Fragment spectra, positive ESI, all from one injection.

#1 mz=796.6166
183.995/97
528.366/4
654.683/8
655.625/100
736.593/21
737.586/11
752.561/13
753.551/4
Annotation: Tentative composition C46H87NO7P+. This scan alone may not settle the call. tR 59.0 min.
Annotated peaks: 655.625 C44H81NO2+•

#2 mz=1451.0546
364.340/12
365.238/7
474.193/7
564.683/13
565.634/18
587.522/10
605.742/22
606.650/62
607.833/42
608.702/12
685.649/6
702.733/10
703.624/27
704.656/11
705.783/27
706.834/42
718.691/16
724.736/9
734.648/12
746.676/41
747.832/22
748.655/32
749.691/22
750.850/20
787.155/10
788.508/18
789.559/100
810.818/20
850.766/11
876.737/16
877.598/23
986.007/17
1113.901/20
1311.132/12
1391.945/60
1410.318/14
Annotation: Tentative composition C79H154NO17P2+. This scan alone may not settle the call. Much of the strong signal is not assigned to this ion. tR 59.1 min.

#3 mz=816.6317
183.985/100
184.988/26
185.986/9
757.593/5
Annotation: Tentative composition C46H89NO8P+. What was isolated is the M+2 isotope of that ion. tR 59.0 min.

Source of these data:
Sample origin: Homo sapiens
Mass spectrometer: LTQ Orbitrap Velos
Preparation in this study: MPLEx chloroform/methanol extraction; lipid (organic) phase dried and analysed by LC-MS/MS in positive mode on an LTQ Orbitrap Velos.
Treatment: MERS-CoV expressing RFP infection
Time: 0 hours
Method: lipidomics, positive mode
Material: Calu-3 2B4 cells
Project: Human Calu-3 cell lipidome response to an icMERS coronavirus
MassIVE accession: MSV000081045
